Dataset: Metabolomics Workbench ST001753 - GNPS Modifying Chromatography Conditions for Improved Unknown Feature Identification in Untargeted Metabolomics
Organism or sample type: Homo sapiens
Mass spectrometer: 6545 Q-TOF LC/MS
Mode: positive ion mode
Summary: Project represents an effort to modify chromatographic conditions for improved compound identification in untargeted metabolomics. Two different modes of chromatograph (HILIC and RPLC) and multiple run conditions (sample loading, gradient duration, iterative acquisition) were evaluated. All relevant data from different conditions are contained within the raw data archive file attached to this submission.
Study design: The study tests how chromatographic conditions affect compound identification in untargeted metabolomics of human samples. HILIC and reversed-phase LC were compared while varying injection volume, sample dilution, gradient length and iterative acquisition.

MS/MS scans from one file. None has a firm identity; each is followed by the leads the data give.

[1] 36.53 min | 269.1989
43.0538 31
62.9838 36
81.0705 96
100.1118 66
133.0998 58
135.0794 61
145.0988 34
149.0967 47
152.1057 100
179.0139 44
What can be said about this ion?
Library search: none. Formula: undetermined. By mass alone: 100.1118 C6H14N+, 81.0705 C6H9+, 43.0538 C3H7+.

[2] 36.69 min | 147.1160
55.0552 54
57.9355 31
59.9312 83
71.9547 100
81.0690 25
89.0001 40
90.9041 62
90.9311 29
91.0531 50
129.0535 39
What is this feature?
Ion formula probably C11H15+. The call may need more than this one scan. Some main peaks are unassigned, so the spectrum may be mixed.

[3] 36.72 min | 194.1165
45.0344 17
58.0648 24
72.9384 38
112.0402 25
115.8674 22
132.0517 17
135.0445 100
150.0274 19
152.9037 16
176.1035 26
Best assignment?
Ion formula probably C11H16NO2+. Confidence 0.64.
Peak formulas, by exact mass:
- 45.0344 = C2H5O+
- 58.0648 = C3H8N+
- 112.0402 = C5H6NO2+
- 135.0445 = C8H7O2+

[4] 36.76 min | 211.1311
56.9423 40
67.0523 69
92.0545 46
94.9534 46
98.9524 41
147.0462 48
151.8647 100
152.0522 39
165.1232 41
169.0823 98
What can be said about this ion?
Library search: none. Formula: undetermined.

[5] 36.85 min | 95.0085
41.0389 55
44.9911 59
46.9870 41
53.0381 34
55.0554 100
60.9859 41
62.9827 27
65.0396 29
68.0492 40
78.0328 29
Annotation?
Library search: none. Formula: undetermined. Losses from the precursor: CH4O to 62.9827.

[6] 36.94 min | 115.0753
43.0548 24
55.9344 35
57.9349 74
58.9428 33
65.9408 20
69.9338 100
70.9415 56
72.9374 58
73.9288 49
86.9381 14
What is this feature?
Ion formula probably C6H11O2+. The call may need more than this one scan. Some main peaks are unassigned, so the spectrum may be mixed.

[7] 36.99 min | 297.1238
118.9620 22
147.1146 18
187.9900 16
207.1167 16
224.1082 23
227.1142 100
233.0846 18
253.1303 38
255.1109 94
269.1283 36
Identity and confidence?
Ion formula probably C17H17N2O3+.

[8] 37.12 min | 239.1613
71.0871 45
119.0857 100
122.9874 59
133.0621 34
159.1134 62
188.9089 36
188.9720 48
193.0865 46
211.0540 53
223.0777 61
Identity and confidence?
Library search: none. Formula: undetermined.

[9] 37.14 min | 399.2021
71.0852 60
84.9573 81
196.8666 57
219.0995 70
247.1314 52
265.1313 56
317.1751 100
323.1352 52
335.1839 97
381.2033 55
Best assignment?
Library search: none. Formula: undetermined. Losses from the precursor: CH2O2 + H2O to 335.1839. By mass alone: 71.0852 C5H11+.

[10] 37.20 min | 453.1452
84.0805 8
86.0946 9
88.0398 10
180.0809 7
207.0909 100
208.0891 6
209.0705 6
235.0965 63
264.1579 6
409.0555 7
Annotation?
Ion formula probably C22H22ClN6O3+. Confidence 0.57.
Peak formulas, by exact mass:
- 84.0805 = C5H10N+
- 88.0398 = C3H6NO2+
- 180.0809 = C13H10N+
- 207.0909 = C14H11N2+
- 208.0891 = C12H15ClN+
- 209.0705 = C13H9N2O+

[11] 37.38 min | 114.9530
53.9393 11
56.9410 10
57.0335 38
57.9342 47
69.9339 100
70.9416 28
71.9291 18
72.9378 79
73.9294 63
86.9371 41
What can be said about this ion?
Reads as inorganic or metal-containing ion. Confidence 0.80.

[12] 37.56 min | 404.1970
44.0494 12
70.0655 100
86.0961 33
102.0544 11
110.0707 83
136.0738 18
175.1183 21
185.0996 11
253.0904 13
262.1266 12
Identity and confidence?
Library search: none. Formula: undetermined. By mass alone: 102.0544 C4H8NO2+, 86.0961 C5H12N+, 70.0655 C4H8N+, 44.0494 C2H6N+. Often a marker: 86.0961 (leucine or isoleucine immonium), 70.0655 (proline immonium); isomers are possible.

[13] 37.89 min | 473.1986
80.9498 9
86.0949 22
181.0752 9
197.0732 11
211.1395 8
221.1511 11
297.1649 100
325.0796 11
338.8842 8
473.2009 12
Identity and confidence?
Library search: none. Formula: undetermined. Losses from the precursor: C6H8O6 to 297.1649.

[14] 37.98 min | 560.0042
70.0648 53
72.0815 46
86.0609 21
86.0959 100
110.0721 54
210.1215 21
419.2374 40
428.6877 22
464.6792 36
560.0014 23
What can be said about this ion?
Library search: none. Formula: undetermined. By mass alone: 86.0959 C5H12N+, 86.0609 C4H8NO+, 72.0815 C4H10N+, 70.0648 C4H8N+. Often a marker: 86.0959 (leucine or isoleucine immonium), 70.0648 (proline immonium); isomers are possible.

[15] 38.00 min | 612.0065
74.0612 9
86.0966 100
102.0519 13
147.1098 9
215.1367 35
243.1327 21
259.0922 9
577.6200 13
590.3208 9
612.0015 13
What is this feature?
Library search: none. Formula: undetermined. By mass alone: 86.0966 C5H12N+, 74.0612 C3H8NO+. Often a marker: 86.0966 (leucine or isoleucine immonium); isomers are possible.

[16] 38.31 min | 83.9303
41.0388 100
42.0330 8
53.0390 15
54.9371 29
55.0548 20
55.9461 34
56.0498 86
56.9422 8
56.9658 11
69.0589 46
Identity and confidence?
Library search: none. Formula: undetermined.

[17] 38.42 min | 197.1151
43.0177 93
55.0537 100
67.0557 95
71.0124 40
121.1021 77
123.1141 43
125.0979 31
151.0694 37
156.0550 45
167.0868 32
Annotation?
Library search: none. Formula: undetermined. Losses from the precursor: C2H2O3 to 123.1141. By mass alone: 71.0124 C3H3O2+, 55.0537 C4H7+, 43.0177 C2H3O+.

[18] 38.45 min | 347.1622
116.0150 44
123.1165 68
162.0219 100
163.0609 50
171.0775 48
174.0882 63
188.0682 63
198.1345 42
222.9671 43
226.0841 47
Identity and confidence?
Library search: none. Formula: undetermined. By mass alone: 123.1165 C9H15+.

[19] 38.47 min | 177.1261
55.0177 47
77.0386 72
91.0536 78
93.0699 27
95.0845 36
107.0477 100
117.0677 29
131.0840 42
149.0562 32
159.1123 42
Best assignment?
Ion formula probably C12H17O+. The call may need more than this one scan.

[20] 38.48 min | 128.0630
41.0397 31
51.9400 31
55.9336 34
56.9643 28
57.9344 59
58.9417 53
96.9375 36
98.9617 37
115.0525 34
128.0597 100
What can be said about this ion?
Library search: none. Formula: undetermined.

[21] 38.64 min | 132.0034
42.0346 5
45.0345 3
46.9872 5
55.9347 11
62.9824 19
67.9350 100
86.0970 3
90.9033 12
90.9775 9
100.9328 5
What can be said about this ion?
Reads as inorganic or metal-containing ion. Confidence 0.80.

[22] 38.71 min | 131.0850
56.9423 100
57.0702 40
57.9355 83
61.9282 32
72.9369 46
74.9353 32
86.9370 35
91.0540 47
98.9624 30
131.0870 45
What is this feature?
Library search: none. Formula: undetermined. By mass alone: 91.0540 C7H7+, 57.0702 C4H9+. Often a marker: 91.0540 (benzyl or tropylium); isomers are possible.

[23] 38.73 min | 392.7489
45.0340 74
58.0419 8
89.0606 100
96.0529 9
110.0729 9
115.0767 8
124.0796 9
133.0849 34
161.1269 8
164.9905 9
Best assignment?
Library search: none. Formula: undetermined. By mass alone: 89.0606 C4H9O2+, 45.0340 C2H5O+. Often a marker: 89.0606 (polyethylene glycol unit); isomers are possible.

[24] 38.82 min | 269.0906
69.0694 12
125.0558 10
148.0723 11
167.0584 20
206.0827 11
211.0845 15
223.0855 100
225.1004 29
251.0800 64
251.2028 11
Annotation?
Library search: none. Formula: undetermined. Losses from the precursor: H2O to 251.0800, CO2 to 225.1004, CH2O2 to 223.0855. By mass alone: 69.0694 C5H9+.

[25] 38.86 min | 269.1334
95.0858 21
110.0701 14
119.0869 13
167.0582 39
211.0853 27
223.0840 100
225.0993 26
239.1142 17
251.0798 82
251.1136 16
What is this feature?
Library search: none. Formula: undetermined. By mass alone: 95.0858 C7H11+.

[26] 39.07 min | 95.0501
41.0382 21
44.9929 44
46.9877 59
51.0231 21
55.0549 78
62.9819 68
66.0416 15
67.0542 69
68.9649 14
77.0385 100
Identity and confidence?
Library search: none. Formula candidates: C6H7O+ (score 0.77, explains 45%). Top candidate: [M+H]+ of C6H6O. Under C6H7O+: peaks explained: 77.0385 C6H5+, 67.0542 C5H7+, 51.0231 C4H3+, 41.0382 C3H5+. Losses from the precursor: H2O to 77.0385, CO to 67.0542.

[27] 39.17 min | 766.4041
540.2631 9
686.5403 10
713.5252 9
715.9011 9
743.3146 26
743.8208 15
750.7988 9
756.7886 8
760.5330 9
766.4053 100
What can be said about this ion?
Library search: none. Formula: undetermined.

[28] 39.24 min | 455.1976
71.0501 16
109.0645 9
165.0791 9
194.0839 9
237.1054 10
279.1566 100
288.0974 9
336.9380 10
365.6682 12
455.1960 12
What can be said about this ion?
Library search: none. Formula: undetermined. By mass alone: 71.0501 C4H7O+.

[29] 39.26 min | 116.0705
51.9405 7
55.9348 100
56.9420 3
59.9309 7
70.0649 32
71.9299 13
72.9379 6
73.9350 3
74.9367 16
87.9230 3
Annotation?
Ion formula C5H10NO2+; adduct and structure open. Some main peaks are unassigned, so the spectrum may be mixed.

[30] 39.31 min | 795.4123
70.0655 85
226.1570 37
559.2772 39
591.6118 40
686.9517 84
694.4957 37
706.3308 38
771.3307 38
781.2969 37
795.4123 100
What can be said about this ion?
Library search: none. Formula: undetermined. By mass alone: 70.0655 C4H8N+. Often a marker: 70.0655 (proline immonium); isomers are possible.

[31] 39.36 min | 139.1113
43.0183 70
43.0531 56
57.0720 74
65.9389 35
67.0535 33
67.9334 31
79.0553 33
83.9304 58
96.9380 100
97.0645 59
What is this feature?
Ion formula C9H15O+; adduct and structure open. Some main peaks are unassigned, so the spectrum may be mixed.

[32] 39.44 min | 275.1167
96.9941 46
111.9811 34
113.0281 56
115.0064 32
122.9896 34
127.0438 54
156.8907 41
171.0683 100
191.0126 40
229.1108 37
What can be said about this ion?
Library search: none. Formula: undetermined. Losses from the precursor: CH2O2 to 229.1108.

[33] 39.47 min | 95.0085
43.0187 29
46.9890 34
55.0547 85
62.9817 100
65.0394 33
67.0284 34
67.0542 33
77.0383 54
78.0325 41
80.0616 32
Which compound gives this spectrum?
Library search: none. Formula: undetermined. Losses from the precursor: CH4O to 62.9817.

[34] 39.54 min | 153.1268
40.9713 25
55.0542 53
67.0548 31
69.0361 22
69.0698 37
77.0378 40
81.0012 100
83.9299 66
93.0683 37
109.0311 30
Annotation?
Ion formula probably C10H17O+. Some main peaks are unassigned, so the spectrum may be mixed.
